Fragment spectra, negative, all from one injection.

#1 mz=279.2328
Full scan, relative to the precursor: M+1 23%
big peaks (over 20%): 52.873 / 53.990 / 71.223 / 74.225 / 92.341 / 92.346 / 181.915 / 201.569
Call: Tentative composition C18H31O2-. This ion alone may not settle the call. Some main peaks are unassigned, so the spectrum may be mixed. tR 634 s. CE 60.

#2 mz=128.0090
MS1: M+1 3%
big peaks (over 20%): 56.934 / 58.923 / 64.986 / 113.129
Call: Reads as inorganic or metal-containing ion. tR 522 s. CE 60.

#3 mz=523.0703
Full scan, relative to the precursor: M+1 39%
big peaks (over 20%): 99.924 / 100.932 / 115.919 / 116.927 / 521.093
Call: Reads as inorganic or metal-containing ion. tR 674 s. CE 60.

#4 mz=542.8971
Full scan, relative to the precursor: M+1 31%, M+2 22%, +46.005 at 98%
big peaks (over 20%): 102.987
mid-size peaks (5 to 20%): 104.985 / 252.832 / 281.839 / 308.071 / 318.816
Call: Reads as inorganic or metal-containing ion. tR 64 s. CE 60.

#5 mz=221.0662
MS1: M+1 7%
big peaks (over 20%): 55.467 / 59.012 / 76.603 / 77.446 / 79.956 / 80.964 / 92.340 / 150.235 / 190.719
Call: Tentative composition C8H13O7-. This scan alone may not settle the call. Some main peaks are unassigned, so the spectrum may be mixed. tR 98 s. CE 60.

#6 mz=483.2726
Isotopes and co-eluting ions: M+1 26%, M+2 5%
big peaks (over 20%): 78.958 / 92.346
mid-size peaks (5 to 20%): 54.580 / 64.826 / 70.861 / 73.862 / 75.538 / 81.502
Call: Tentative composition C22H44O9P-. This scan alone may not settle the call. Some main peaks are unassigned, so the spectrum may be mixed. tR 365 s. CE 60.

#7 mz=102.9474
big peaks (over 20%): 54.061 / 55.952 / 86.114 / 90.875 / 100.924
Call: Reads as inorganic or metal-containing ion. tR 415 s. CE 60.

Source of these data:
Acquired on: Thermo Q Exactive Orbitrap
Run type: pooled QC
Run details: chromatography: Reversed phase; ACQUITY UPLC HSS T3 (100 x 2.1mm, 1.8um); material: Feces; duration: 2 weeks
Project: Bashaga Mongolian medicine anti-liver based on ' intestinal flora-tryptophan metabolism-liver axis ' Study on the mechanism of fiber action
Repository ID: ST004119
